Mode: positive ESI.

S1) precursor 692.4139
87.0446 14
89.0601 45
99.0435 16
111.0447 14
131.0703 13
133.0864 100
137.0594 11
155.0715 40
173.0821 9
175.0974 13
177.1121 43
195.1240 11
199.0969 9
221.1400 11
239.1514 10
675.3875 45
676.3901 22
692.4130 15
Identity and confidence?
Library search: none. No confident formula. By mass alone: 137.0594 C8H9O2+, 99.0435 C5H7O2+. tR 3.4 min.

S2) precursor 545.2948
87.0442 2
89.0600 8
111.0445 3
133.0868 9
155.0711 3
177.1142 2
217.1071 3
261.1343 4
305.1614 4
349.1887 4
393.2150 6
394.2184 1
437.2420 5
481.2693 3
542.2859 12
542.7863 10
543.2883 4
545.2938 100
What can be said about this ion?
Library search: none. No confident formula. By mass alone: 89.0600 C4H9O2+, 87.0442 C4H7O2+. Possible markers: 89.0600 (polyethylene glycol unit). tR 3.7 min.

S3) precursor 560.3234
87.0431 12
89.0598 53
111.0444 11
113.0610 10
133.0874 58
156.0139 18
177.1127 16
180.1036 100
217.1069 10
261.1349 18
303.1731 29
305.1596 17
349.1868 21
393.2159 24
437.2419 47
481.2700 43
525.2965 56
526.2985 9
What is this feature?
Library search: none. No confident formula. By mass alone: 89.0598 C4H9O2+, 87.0431 C4H7O2+. Possible markers: 89.0598 (polyethylene glycol unit). tR 4.2 min.

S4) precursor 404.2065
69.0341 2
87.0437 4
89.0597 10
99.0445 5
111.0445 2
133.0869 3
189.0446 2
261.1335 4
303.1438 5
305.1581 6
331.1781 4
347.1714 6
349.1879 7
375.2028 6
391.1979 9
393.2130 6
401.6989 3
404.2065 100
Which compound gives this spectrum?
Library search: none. No confident formula. By mass alone: 89.0597 C4H9O2+, 87.0437 C4H7O2+. Possible markers: 89.0597 (polyethylene glycol unit). tR 3.6 min.

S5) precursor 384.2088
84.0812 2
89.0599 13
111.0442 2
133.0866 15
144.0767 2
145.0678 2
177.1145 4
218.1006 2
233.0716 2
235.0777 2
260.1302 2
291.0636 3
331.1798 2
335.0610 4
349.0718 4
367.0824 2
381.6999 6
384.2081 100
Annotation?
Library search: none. No confident formula. By mass alone: 111.0442 C6H7O2+, 89.0599 C4H9O2+. Possible markers: 89.0599 (polyethylene glycol unit). tR 3.6 min.

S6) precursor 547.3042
87.0445 11
89.0602 46
133.0862 44
177.1136 19 C11H15NO+•
180.1043 11 C7H18NO2S+
217.1083 9 C13H15NO2+•
305.1617 11
349.1901 22
393.2163 26
437.2430 41 C23H37N2O4S+
438.2458 10
481.2706 45 C25H41N2O5S+ (CH6O3 lost)
482.2786 10 C25H42N2O5S+•
525.2972 40
526.3010 8
545.2935 24
545.6285 19
547.3004 100 precursor
Best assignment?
Tentative composition C26H47N2O8S+. This spectrum alone may not be enough to confirm it. tR 4.1 min.
Possible structures for C26H43NO8S [M+NH4]+ (probability): 8% CC(CCC(=O)NCC(=O)O)C1CCC2C3C(O)CC4CC(OS(=O)(=O)O)CCC4(C)C3CCC12C; 3% glycochenodeoxycholic acid 7-sulfate, CC(CCC(=O)NCC(=O)O)C1CCC2C3C(OS(=O)(=O)O)CC4CC(O)CCC4(C)C3CCC12C; 89% none of these

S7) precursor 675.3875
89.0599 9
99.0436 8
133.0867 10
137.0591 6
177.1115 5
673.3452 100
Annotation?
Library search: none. No confident formula. By mass alone: 99.0436 C5H7O2+, 89.0599 C4H9O2+. tR 3.5 min.

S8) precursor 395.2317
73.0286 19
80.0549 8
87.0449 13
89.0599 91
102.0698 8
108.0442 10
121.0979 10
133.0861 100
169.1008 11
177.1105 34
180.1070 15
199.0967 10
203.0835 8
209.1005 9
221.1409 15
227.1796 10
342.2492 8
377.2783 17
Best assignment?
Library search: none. No confident formula. By mass alone: 169.1008 C13H13+, 108.0442 C6H6NO+, 89.0599 C4H9O2+, 73.0286 C3H5O2+. Possible markers: 89.0599 (polyethylene glycol unit). tR 3.7 min.

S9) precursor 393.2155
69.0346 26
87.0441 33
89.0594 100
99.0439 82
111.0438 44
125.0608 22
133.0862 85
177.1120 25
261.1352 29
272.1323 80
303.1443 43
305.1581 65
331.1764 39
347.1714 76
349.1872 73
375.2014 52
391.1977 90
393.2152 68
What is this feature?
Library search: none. No confident formula. Mass differences fit H2O to 375.2014, C2H6O to 347.1714. By mass alone: 111.0438 C6H7O2+, 99.0439 C5H7O2+, 89.0594 C4H9O2+, 87.0441 C4H7O2+. Possible markers: 89.0594 (polyethylene glycol unit). tR 3.6 min.

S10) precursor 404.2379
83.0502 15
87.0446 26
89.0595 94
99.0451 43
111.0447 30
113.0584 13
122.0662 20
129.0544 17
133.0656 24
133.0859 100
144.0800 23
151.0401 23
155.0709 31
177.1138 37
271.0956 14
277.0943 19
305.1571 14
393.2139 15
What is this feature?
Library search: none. No confident formula. By mass alone: 144.0800 C10H10N+, 129.0544 C6H9O3+, 89.0595 C4H9O2+. Possible markers: 89.0595 (polyethylene glycol unit). tR 3.6 min.

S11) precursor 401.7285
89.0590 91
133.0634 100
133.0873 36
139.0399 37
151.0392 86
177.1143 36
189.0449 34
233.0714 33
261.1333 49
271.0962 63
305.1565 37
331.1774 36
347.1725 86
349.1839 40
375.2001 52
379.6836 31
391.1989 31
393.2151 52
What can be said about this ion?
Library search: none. No confident formula. By mass alone: 89.0590 C4H9O2+. Possible markers: 89.0590 (polyethylene glycol unit). tR 3.6 min.

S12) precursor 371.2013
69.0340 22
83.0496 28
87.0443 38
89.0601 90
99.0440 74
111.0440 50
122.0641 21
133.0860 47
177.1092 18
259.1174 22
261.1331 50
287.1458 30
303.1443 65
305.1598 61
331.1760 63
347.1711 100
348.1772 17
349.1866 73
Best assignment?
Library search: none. No confident formula. By mass alone: 111.0440 C6H7O2+, 99.0440 C5H7O2+, 87.0443 C4H7O2+, 69.0340 C4H5O+. tR 3.5 min.

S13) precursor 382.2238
87.0450 20
89.0600 100 C4H9O2+
99.0444 12
111.0437 15 C6H7O2+
133.0865 82 C9H11N+•
144.0765 20
145.0167 14
166.0897 17
177.1133 58 C11H15NO+•
189.0430 12
196.0861 16 C14H12O+•
207.0553 20
221.1395 14 C13H19NO2+•
233.0713 40
251.0817 13
277.0977 24
359.1844 23
380.2462 66
Best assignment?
Tentative composition C20H32NO6+. This scan alone may not settle the call. tR 3.6 min.

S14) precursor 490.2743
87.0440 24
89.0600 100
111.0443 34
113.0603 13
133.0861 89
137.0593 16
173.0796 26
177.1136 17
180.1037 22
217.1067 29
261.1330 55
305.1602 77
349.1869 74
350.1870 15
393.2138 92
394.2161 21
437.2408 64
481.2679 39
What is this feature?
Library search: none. No confident formula. By mass alone: 137.0593 C8H9O2+, 89.0600 C4H9O2+, 87.0440 C4H7O2+. Possible markers: 89.0600 (polyethylene glycol unit). tR 3.6 min.

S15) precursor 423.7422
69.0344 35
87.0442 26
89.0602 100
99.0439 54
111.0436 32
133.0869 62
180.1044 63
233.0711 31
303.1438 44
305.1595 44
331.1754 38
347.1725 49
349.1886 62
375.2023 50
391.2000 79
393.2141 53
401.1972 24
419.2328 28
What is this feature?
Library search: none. No confident formula. By mass alone: 111.0436 C6H7O2+, 99.0439 C5H7O2+, 87.0442 C4H7O2+. tR 3.6 min.

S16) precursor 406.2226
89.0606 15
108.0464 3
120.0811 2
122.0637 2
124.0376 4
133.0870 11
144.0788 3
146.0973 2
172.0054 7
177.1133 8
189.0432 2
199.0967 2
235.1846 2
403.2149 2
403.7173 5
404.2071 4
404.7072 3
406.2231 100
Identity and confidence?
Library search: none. No confident formula. By mass alone: 144.0788 C10H10N+. tR 3.7 min.

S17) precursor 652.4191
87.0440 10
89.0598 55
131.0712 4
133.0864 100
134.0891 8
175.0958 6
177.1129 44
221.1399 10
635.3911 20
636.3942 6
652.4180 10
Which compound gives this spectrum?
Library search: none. No confident formula. Mass differences fit NH3 to 635.3911. By mass alone: 89.0598 C4H9O2+, 87.0440 C4H7O2+. Possible markers: 89.0598 (polyethylene glycol unit). tR 3.5 min.

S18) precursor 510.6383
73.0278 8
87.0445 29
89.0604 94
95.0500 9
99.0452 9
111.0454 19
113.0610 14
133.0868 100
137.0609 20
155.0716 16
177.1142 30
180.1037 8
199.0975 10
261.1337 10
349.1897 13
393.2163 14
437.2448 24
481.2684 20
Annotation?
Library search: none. No confident formula. By mass alone: 73.0278 C3H5O2+. tR 4.1 min.

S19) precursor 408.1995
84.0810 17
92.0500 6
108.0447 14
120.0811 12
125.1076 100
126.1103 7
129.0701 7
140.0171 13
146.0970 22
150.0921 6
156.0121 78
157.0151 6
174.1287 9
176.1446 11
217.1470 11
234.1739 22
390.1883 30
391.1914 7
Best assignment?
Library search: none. No confident formula. Mass differences fit H2O to 390.1883. By mass alone: 84.0810 C5H10N+. Possible markers: 84.0810 (lysine or pipecolate immonium). tR 3.5 min.

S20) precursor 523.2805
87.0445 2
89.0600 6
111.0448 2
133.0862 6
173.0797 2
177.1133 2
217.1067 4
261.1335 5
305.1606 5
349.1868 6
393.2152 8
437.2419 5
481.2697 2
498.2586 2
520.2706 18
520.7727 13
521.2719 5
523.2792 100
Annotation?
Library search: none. No confident formula. Mass differences fit C2H2O to 481.2697. By mass alone: 89.0600 C4H9O2+. Possible markers: 89.0600 (polyethylene glycol unit). tR 3.7 min.

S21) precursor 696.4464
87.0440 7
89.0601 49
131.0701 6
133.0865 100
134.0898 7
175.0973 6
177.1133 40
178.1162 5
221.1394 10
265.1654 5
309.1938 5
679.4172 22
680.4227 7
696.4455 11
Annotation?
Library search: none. No confident formula. Mass differences fit NH3 to 679.4172. By mass alone: 131.0701 C6H11O3+, 87.0440 C4H7O2+. tR 3.5 min.

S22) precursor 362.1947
87.0439 5 C4H7O2+
89.0597 24
99.0437 2 C5H7O2+
111.0408 2
133.0862 19
144.0779 4
155.0698 2 C8H11O3+
170.0589 3 C11H8NO+
177.1129 8
189.0452 5
221.1363 3
233.0697 6
234.0730 3
251.0813 3
331.1739 2 C19H25NO4+•
337.6776 2
359.6864 8
362.1942 100
Annotation?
Tentative composition C20H28NO5+. This ion alone may not settle the call. tR 3.5 min.

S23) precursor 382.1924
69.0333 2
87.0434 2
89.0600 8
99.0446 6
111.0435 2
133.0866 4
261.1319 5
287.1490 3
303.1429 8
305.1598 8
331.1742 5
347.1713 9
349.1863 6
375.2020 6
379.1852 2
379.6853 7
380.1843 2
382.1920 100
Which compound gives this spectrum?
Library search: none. No confident formula. By mass alone: 111.0435 C6H7O2+, 89.0600 C4H9O2+, 87.0434 C4H7O2+, 69.0333 C4H5O+. Possible markers: 89.0600 (polyethylene glycol unit). tR 3.5 min.

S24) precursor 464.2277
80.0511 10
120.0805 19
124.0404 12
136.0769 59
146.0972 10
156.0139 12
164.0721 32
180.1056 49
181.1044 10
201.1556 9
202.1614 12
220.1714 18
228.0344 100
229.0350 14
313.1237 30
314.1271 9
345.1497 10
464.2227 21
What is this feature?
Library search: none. No confident formula. By mass alone: 120.0805 C8H10N+. Possible markers: 120.0805 (phenylalanine immonium). tR 4.2 min.

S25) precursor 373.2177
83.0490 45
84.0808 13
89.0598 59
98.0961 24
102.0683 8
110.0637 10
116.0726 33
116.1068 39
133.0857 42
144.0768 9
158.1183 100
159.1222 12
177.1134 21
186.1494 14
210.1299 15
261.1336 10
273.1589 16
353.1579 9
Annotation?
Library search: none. No confident formula. By mass alone: 133.0857 C6H13O3+, 116.1068 C6H14NO+, 98.0961 C6H12N+, 89.0598 C4H9O2+, 84.0808 C5H10N+, 83.0490 C5H7O+. Possible markers: 133.0857 (polyethylene glycol unit), 89.0598 (polyethylene glycol unit). tR 3.6 min.

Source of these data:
Sample origin: Homo sapiens
MS platform: maXis
Preparation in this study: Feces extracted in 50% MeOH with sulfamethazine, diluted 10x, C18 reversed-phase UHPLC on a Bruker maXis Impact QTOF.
Extract: 50% methanol
Method: C18 RP-UHPLC, Bruker maXis Impact
Material: feces
Clinical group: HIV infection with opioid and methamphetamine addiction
Treatment: no buffer
Title: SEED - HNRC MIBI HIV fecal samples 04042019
